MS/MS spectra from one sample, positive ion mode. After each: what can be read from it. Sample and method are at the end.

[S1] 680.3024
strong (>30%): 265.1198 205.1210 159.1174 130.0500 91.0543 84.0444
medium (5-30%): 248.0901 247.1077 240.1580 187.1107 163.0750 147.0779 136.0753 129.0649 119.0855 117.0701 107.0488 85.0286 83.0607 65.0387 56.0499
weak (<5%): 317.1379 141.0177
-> Low-mass fragments fit 136.0753 C8H10NO+, 130.0500 C5H8NO3+, 119.0855 C9H11+, 117.0701 C9H9+, 107.0488 C7H7O+, 91.0543 C7H7+, 85.0286 C4H5O2+, 84.0444 C4H6NO+, 83.0607 C4H7N2+, 65.0387 C5H5+, 56.0499 C3H6N+. Often a marker: 91.0543 (benzyl or tropylium), 84.0444 (glutamate or glutamine fragment); isomers are possible. Retention time: 433 s.

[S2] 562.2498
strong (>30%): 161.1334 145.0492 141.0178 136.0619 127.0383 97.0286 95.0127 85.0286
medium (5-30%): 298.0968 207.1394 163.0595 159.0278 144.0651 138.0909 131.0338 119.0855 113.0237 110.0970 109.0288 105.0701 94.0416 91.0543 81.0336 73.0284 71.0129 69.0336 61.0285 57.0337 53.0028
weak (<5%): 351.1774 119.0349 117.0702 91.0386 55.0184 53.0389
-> Low-mass fragments fit 145.0492 C6H9O4+, 144.0651 C6H10NO3+, 138.0909 C8H12NO+, 136.0619 C5H6N5+, 131.0338 C5H7O4+, 119.0855 C9H11+, 113.0237 C5H5O3+, 109.0288 C6H5O2+, 105.0701 C8H9+, 97.0286 C5H5O2+, 95.0127 C5H3O2+, 91.0543 C7H7+, 85.0286 C4H5O2+, 81.0336 C5H5O+, 73.0284 C3H5O2+, 71.0129 C3H3O2+, 69.0336 C4H5O+, 61.0285 C2H5O2+, 57.0337 C3H5O+. Often a marker: 136.0619 (protonated adenine); isomers are possible. Retention time: 432 s.

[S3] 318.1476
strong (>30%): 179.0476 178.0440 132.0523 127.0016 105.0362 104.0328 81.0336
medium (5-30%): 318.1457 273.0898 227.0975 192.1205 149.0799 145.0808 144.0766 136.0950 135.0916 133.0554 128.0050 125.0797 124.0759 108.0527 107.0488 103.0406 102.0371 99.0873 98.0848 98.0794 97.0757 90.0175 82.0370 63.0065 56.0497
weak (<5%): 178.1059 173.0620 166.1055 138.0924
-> Low-mass fragments fit 144.0766 C5H10N3O2+, 135.0916 C8H11N2+, 124.0759 C7H10NO+, 107.0488 C7H7O+, 97.0757 C5H9N2+, 81.0336 C5H5O+, 56.0497 C3H6N+. Retention time: 427 s.

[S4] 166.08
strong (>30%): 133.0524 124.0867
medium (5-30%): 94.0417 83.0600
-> Unassigned. Retention time: 426 s.

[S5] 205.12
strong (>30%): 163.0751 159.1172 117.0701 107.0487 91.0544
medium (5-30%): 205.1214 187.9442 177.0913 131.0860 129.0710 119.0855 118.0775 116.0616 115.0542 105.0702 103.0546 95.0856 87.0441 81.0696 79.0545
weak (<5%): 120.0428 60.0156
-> Low-mass fragments fit 107.0487 C7H7O+, 95.0856 C7H11+, 87.0441 C4H7O2+, 81.0696 C6H9+, 79.0545 C6H7+. Retention time: 429 s.

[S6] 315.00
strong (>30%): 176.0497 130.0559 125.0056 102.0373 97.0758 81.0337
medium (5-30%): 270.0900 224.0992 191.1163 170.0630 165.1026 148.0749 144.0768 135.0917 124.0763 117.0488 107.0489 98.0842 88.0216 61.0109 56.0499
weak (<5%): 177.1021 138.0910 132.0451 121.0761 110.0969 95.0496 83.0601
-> Low-mass fragments fit 107.0489 C7H7O+, 97.0758 C5H9N2+, 81.0337 C5H5O+, 56.0499 C3H6N+. Retention time: 427 s.

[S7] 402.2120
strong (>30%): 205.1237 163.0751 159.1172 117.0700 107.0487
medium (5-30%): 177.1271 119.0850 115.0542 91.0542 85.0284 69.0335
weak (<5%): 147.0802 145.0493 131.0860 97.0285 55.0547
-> Low-mass fragments fit 159.1172 C12H15+, 117.0700 C9H9+, 115.0542 C9H7+, 107.0487 C7H7O+, 91.0542 C7H7+, 85.0284 C4H5O2+, 69.0335 C4H5O+. Often a marker: 91.0542 (benzyl or tropylium); isomers are possible. Retention time: 429 s.

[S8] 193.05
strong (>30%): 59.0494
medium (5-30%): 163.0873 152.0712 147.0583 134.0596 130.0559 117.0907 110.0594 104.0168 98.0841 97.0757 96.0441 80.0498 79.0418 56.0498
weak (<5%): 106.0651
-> Low-mass fragments fit 56.0498 C3H6N+. Retention time: 420 s.

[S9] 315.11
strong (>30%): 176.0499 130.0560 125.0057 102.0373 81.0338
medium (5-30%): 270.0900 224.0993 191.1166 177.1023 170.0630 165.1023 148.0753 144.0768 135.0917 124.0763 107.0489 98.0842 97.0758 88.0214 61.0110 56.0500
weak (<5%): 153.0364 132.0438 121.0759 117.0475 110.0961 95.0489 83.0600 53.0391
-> Low-mass fragments fit 165.1023 C9H13N2O+, 148.0753 C9H10NO+, 144.0768 C5H10N3O2+, 135.0917 C8H11N2+, 107.0489 C7H7O+, 97.0758 C5H9N2+, 81.0338 C5H5O+. Retention time: 424 s.

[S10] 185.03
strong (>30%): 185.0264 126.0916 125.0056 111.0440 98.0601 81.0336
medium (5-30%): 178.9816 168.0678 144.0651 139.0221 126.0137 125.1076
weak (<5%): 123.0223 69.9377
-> Low-mass fragments fit 111.0440 C6H7O2+. Retention time: 418 s.

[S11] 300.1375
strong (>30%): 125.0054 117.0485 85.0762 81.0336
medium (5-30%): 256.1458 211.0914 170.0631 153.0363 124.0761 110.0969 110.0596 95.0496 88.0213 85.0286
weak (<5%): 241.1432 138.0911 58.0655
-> Low-mass fragments fit 124.0761 C7H10NO+, 110.0596 C6H8NO+, 85.0762 C4H9N2+, 85.0286 C4H5O2+, 81.0336 C5H5O+. Retention time: 433 s.

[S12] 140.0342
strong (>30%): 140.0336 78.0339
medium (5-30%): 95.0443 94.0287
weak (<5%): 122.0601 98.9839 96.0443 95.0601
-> Low-mass fragments fit 96.0443 C5H6NO+, 94.0287 C5H4NO+, 78.0339 C5H4N+. Retention time: 423 s.

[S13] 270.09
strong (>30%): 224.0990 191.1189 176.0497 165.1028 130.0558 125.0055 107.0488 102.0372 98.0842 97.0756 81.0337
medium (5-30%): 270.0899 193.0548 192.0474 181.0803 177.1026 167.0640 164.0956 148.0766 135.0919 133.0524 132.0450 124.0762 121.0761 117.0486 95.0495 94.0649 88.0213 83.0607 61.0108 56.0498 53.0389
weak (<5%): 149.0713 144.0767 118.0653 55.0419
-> Low-mass fragments fit 135.0919 C8H11N2+, 121.0761 C7H9N2+, 107.0488 C7H7O+, 97.0756 C5H9N2+, 95.0495 C6H7O+, 94.0649 C6H8N+, 83.0607 C4H7N2+, 81.0337 C5H5O+, 56.0498 C3H6N+, 53.0389 C4H5+. Retention time: 419 s.

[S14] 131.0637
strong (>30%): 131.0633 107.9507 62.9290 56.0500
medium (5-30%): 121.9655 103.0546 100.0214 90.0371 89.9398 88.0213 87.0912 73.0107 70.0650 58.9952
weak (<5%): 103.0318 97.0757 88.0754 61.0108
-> Low-mass fragments fit 97.0757 C5H9N2+, 70.0650 C4H8N+. Retention time: 425 s.

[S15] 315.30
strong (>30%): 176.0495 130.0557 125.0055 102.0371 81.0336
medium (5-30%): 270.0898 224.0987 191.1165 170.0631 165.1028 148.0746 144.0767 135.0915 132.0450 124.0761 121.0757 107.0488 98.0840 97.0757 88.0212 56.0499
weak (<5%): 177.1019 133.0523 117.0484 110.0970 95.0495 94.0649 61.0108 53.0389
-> Low-mass fragments fit 107.0488 C7H7O+, 97.0757 C5H9N2+, 81.0336 C5H5O+, 56.0499 C3H6N+. Retention time: 425 s.

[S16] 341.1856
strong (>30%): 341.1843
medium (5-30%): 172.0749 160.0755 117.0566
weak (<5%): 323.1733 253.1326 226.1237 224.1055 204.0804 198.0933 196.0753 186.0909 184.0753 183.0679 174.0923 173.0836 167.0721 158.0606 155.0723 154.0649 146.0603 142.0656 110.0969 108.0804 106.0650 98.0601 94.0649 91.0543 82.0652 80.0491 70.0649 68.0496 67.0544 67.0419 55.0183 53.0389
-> Low-mass fragments fit 108.0804 C7H10N+, 106.0650 C7H8N+, 98.0601 C5H8NO+, 94.0649 C6H8N+, 91.0543 C7H7+, 82.0652 C5H8N+, 80.0491 C5H6N+, 70.0649 C4H8N+, 68.0496 C4H6N+, 67.0544 C5H7+, 55.0183 C3H3O+, 53.0389 C4H5+. Often a marker: 70.0649 (proline immonium); isomers are possible. Retention time: 431 s.

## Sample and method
Organism: Homo sapiens
Acquired on: Q Exactive
Method: pHILIC, Q Exactive, positive mode MS/MS
Smoking: ExSmoker
Material: urine
Clinical group: resistant hypertension patients
Extract: chloroform/methanol/water (1:3:1)
Title: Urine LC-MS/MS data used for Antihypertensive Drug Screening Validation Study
